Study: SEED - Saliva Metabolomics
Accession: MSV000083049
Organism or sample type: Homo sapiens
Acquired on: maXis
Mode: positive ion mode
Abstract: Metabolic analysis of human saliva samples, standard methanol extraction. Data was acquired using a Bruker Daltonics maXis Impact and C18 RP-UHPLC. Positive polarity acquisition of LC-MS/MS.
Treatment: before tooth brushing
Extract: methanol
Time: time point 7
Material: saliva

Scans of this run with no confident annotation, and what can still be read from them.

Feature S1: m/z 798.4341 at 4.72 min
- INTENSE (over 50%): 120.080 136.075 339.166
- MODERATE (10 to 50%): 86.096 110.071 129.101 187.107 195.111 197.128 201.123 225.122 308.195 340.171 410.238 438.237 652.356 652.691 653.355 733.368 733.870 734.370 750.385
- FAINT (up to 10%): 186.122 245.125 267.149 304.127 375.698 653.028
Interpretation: By mass alone: 86.096 C5H12N+. Possible markers: 86.096 (leucine or isoleucine immonium). No formula scored well. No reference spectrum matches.

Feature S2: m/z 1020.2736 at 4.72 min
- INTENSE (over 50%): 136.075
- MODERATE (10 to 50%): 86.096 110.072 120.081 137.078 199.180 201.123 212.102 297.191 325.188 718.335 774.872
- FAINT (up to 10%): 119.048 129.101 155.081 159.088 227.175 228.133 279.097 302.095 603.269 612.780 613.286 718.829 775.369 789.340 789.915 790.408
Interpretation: By mass alone: 120.081 C8H10N+, 86.096 C5H12N+. Possible markers: 120.081 (phenylalanine immonium), 86.096 (leucine or isoleucine immonium). No formula scored well. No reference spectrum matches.

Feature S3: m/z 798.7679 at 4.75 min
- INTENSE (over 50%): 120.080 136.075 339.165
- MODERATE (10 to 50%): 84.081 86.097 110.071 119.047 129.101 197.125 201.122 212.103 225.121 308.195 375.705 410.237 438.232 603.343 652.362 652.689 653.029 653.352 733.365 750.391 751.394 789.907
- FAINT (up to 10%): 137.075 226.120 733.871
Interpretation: By mass alone: 120.080 C8H10N+, 86.097 C5H12N+, 84.081 C5H10N+. Possible markers: 120.080 (phenylalanine immonium), 86.097 (leucine or isoleucine immonium). No formula scored well. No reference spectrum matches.

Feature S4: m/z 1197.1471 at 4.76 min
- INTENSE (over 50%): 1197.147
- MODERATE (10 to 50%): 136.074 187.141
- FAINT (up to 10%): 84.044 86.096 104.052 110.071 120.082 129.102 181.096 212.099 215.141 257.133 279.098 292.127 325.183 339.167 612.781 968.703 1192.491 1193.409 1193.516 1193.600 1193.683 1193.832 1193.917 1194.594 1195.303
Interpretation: By mass alone: 86.096 C5H12N+, 84.044 C4H6NO+. Possible markers: 86.096 (leucine or isoleucine immonium). No formula scored well. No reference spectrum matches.

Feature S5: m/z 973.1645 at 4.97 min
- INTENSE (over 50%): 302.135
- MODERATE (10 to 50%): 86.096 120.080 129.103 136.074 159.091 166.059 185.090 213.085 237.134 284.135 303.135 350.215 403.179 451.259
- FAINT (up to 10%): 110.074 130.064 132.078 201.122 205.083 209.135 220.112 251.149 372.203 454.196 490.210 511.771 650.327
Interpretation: By mass alone: 86.096 C5H12N+. No formula scored well. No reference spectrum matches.

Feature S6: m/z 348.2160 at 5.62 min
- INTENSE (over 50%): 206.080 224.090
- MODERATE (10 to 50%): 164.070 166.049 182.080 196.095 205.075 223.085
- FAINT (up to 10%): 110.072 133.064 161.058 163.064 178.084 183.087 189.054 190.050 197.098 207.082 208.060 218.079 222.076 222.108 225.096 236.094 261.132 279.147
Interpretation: Ion formula probably C20H30NO4+. (p = 0.54).
Assigned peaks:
- m/z 224.090 C11H14NO4+
- m/z 222.076 C11H12NO4+
- m/z 218.079 C12H12NO3+
- m/z 208.060 C10H10NO4+
- m/z 206.080 C11H12NO3+
- m/z 196.095 C10H14NO3+
- m/z 190.050 C10H8NO3+
- m/z 189.054 C11H9O3+
- m/z 182.080 C9H12NO3+
- m/z 178.084 C10H12NO2+
- m/z 166.049 C8H8NO3+
- m/z 164.070 C9H10NO2+
- m/z 161.058 C10H9O2+
- m/z 133.064 C9H9O+

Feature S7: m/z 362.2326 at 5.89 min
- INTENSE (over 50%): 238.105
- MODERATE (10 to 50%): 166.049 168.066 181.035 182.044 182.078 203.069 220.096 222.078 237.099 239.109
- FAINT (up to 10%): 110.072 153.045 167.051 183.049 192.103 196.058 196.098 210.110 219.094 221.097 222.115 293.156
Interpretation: Ion formula probably C21H32NO4+. (p = 0.63).
Assigned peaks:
- m/z 238.105 C12H16NO4+
- m/z 220.096 C12H14NO3+
- m/z 210.110 C11H16NO3+
- m/z 203.069 C12H11O3+
- m/z 192.103 C11H14NO2+
- m/z 182.044 C8H8NO4+
- m/z 168.066 C8H10NO3+
- m/z 166.049 C8H8NO3+
Possible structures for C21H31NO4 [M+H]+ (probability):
- CC(C)=CCCC(C)=CCc1c(O)cc(CCCCN)c(C(=O)O)c1O 0.29
- other 0.71

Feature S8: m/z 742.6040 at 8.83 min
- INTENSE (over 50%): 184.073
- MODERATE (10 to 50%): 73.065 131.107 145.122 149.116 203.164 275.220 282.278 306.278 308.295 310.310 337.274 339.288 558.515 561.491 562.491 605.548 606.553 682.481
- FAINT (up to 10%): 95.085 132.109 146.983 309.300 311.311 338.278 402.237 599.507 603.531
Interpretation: By mass alone: 149.116 C7H17O3+. No formula scored well. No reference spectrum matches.

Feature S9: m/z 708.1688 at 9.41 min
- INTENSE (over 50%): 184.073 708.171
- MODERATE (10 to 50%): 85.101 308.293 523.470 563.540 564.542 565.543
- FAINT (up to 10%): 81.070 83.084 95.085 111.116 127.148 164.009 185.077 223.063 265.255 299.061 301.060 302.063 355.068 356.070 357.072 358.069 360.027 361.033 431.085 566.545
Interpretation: By mass alone: 127.148 C9H19+, 111.116 C8H15+, 95.085 C7H11+, 85.101 C6H13+, 83.084 C6H11+, 81.070 C6H9+. No formula scored well. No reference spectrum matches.

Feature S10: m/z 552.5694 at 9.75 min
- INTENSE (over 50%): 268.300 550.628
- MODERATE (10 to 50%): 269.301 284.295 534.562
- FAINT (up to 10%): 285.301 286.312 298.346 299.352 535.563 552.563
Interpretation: Likely formula C36H73NO2 ([M+H]+, ion C36H74NO2+).

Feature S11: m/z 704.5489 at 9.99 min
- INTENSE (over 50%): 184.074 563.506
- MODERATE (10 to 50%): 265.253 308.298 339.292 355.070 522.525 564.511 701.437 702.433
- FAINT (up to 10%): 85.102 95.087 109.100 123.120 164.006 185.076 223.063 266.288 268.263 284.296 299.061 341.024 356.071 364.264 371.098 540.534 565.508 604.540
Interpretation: By mass alone: 85.102 C6H13+. Formula candidates: C42H74NO7+ 0.17. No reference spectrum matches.

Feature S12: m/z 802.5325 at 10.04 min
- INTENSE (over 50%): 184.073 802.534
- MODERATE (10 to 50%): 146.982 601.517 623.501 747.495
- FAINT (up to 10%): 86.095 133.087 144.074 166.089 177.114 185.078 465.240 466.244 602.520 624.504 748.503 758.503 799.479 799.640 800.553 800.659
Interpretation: Likely the lipid PC 38:8 (C46H76NO8P, [M+H]+). (p = 0.85).
Assigned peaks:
- m/z 802.534 C46H77NO8P+ (precursor)
- m/z 748.503 C46H71NO5P+ (3 H2O lost)
- m/z 747.495 C43H72O8P+ (C3H5N lost)
- m/z 601.517 C39H69O4+
- m/z 184.073 C5H15NO4P+

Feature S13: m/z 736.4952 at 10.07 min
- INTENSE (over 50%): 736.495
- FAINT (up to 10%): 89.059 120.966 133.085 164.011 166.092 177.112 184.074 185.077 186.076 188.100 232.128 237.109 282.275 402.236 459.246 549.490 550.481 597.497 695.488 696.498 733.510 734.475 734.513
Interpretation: Ion formula probably C41H71NO8P+.
Assigned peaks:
- m/z 736.495 C41H71NO8P+ (precursor)
- m/z 550.481 C34H64NO4+
- m/z 459.246 C23H40O7P+
- m/z 237.109 C13H17O4+
- m/z 164.011 C4H7NO4P+

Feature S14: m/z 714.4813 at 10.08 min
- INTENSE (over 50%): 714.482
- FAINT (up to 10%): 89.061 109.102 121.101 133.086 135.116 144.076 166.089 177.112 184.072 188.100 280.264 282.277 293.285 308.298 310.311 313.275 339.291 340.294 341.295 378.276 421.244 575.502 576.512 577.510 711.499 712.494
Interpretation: By mass alone: 109.102 C8H13+, 89.061 C4H9O2+. Possible markers: 89.061 (polyethylene glycol unit). No formula scored well. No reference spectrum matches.

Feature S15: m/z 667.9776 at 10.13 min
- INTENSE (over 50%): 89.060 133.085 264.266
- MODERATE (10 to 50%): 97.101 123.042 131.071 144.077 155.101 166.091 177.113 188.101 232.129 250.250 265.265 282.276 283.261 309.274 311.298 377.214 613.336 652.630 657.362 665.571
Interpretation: By mass alone: 97.101 C7H13+, 89.060 C4H9O2+. Possible markers: 89.060 (polyethylene glycol unit). No formula scored well. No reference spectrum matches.

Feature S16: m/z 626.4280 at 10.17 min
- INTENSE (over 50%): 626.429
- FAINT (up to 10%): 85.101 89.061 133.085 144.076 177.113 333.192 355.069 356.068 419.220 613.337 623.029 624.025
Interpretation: By mass alone: 89.061 C4H9O2+, 85.101 C6H13+. Possible markers: 89.061 (polyethylene glycol unit). No formula scored well. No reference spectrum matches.

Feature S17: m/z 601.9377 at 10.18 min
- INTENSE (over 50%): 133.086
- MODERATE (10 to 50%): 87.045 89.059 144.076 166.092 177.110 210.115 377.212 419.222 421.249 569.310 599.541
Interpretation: By mass alone: 89.059 C4H9O2+, 87.045 C4H7O2+. Possible markers: 89.059 (polyethylene glycol unit). No formula scored well. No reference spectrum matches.
